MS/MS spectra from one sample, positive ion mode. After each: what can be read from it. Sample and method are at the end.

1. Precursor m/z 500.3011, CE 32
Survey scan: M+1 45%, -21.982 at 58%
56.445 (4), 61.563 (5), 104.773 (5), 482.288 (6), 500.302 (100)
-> Tentative composition C29H42NO6+. This scan alone may not settle the call. Retention time: 11.2 min.

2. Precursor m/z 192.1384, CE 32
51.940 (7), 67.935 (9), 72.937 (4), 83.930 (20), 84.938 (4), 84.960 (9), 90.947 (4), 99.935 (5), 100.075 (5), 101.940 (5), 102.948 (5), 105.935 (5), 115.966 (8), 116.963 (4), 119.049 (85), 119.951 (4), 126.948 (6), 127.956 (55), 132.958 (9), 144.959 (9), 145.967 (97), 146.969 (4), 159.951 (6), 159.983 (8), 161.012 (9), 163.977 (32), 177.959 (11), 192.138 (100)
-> Composition C12H18NO+; not identified further. Some main peaks are unassigned, so the spectrum may be mixed. The spectrum may be mixed. Retention time: 11.2 min.

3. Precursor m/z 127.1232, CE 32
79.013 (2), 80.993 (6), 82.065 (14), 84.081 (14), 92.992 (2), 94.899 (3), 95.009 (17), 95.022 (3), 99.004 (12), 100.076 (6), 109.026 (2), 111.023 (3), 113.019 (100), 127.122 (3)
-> Tentative composition C7H15N2+. This spectrum alone may not be enough to confirm it. Some main peaks are unassigned, so the spectrum may be mixed. The spectrum may be mixed. Retention time: 11.2 min.

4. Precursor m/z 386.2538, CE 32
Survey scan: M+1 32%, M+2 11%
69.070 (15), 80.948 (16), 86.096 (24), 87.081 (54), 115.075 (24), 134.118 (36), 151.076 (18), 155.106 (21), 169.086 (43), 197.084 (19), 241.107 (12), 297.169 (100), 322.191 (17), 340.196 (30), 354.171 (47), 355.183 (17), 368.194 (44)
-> Low-mass fragments fit 134.118 C6H16NO2+, 115.075 C6H11O2+, 87.081 C5H11O+, 86.096 C5H12N+, 69.070 C5H9+. Formula: undetermined. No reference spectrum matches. Retention time: 11.2 min.

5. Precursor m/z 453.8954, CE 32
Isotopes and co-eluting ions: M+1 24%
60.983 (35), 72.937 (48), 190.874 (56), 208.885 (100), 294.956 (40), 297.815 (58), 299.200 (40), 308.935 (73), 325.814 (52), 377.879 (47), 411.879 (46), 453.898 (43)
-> Reads as inorganic or metal-containing ion. Estimated probability 0.80. Retention time: 11.2 min.

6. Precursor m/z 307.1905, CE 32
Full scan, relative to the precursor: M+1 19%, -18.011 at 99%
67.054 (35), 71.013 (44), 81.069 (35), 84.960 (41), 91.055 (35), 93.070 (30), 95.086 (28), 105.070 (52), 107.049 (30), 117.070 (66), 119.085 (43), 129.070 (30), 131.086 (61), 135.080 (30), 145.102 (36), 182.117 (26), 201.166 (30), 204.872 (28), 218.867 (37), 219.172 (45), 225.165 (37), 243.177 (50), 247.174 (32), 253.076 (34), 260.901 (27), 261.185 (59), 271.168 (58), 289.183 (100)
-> Composition C18H27O4+; not identified further. Estimated probability 0.99. Retention time: 11.2 min.
Fragment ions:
- 261.185 C17H25O2+
- 225.165 C17H21+
- 145.102 C11H13+
- 135.080 C9H11O+
- 131.086 C10H11+
- 129.070 C10H9+
- 119.085 C9H11+
- 117.070 C9H9+
- 107.049 C7H7O+
- 105.070 C8H9+
- 95.086 C7H11+
- 93.070 C7H9+
- 91.055 C7H7+
- 81.069 C6H9+
- 71.013 C3H3O2+
- 67.054 C5H7+

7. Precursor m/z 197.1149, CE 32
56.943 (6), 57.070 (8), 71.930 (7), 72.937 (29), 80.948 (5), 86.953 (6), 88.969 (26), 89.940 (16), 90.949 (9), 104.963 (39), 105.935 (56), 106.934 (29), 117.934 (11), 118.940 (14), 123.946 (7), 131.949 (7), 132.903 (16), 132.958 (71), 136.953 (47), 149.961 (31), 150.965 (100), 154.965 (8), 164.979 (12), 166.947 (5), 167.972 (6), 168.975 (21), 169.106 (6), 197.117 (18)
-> Reads as inorganic or metal-containing ion. Estimated probability 0.80. The spectrum may be mixed. Retention time: 11.1 min.

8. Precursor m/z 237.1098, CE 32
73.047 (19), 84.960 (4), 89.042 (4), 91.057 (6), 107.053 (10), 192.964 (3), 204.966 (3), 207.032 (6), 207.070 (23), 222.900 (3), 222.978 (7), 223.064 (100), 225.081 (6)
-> Reads as siloxane background ion. Estimated probability 0.95. The spectrum may be mixed. Retention time: 11.2 min.

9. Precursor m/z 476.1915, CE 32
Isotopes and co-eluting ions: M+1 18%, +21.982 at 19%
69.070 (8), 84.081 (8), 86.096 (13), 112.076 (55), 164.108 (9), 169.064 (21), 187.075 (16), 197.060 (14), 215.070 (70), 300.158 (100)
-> C24H30NO9+; most likely C24H29NO9 as [M+H]+. No structure assigned. Estimated probability 0.85. Retention time: 11.1 min.
Fragment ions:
- 215.070 C13H11O3+
- 197.060 C13H9O2+
- 187.075 C12H11O2+
- 169.064 C12H9O+
- 112.076 C6H10NO+
- 86.096 C5H12N+
- 84.081 C5H10N+
- 69.070 C5H9+

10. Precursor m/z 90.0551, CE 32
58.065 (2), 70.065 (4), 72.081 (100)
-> Tentative composition C3H8NO2+. Some main peaks are unassigned, so the spectrum may be mixed. The spectrum may be mixed. Retention time: 11.2 min.

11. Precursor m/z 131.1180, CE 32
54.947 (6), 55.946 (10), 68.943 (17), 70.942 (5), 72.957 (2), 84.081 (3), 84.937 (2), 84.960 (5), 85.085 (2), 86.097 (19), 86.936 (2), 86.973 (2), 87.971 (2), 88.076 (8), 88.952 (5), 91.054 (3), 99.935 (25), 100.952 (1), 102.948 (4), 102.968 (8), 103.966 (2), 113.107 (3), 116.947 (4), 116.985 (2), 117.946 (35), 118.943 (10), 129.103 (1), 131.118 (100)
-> Reads as inorganic or metal-containing ion. Estimated probability 0.80. The spectrum may be mixed. Retention time: 11.2 min.

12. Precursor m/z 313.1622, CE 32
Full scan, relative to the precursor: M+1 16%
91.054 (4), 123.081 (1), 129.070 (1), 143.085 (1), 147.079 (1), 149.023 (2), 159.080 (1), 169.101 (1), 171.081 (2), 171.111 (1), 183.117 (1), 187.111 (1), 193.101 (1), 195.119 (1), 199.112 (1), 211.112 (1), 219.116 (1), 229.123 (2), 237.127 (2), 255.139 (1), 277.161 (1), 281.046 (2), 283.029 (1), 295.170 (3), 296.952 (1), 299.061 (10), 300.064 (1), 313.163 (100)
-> Reads as siloxane background ion. This scan alone may not settle the call. Estimated probability 0.93. Retention time: 11.2 min.

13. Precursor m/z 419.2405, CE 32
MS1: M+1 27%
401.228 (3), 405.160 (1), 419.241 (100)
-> Composition C22H36NaO6+; not identified further. This scan alone may not settle the call. Retention time: 11.2 min.

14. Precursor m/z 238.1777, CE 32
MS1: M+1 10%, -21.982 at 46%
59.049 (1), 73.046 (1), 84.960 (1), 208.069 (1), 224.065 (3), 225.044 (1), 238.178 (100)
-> Composition C12H25NNaO2+; not identified further. This ion alone may not settle the call. Retention time: 11.1 min.

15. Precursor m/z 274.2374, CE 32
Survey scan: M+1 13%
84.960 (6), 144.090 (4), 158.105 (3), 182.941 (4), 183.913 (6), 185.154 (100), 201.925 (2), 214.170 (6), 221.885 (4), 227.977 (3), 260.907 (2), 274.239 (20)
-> C15H32NO3+; most likely C15H32NO3 as [M]+. No structure assigned. Estimated probability 0.79. Retention time: 11.1 min.
Possible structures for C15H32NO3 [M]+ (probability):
- CCCCCCCCC(=O)OCC[N+](C)(C)CCO (in silico), p=0.14
- something else, p=0.86
Fragment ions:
- 274.239 precursor
- 185.154 C11H21O2+

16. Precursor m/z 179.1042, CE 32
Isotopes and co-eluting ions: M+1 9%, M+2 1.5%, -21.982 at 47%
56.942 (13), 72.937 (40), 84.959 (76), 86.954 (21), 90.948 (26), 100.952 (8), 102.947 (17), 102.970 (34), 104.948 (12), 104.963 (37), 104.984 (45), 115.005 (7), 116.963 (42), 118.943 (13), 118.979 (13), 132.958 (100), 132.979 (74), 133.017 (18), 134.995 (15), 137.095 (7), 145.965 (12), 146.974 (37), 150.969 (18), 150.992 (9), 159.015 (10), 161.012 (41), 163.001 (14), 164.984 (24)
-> Tentative composition C9H16NaO2+. This ion alone may not settle the call. Some main peaks are unassigned, so the spectrum may be mixed. Retention time: 11.1 min.

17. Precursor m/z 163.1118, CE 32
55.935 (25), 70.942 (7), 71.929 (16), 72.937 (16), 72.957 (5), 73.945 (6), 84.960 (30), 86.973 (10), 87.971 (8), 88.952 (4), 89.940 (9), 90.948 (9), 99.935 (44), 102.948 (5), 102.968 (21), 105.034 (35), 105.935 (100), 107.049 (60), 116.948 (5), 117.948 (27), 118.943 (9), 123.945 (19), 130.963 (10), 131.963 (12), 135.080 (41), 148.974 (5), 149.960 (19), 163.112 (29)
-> Reads as inorganic or metal-containing ion. Estimated probability 0.80. The spectrum may be mixed. Retention time: 11.1 min.

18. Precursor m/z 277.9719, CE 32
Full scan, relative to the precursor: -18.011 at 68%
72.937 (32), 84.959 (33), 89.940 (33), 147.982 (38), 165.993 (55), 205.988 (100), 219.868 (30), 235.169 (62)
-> Reads as inorganic or metal-containing ion. Estimated probability 0.80. Retention time: 11.2 min.

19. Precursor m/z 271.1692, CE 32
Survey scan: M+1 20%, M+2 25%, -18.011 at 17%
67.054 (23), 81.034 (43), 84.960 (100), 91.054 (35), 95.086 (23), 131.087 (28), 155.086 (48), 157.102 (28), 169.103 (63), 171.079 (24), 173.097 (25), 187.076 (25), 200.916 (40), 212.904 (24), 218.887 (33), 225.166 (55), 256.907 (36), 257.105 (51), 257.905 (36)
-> Low-mass fragments fit 155.086 C12H11+, 91.054 C7H7+, 81.034 C5H5O+, 67.054 C5H7+. Formula: undetermined. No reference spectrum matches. Retention time: 11.2 min.

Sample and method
Source: Homo sapiens
Mass spectrometer: Thermo Q Exactive HF-X Orbitrap
Preparation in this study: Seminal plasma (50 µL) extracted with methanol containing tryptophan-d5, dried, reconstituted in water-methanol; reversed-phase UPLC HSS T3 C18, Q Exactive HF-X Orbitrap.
Material: seminal plasma
Clinical group: normal semen quality
Birth outcome: Not-live birth
Run details: seminal quality: NSQ
Title: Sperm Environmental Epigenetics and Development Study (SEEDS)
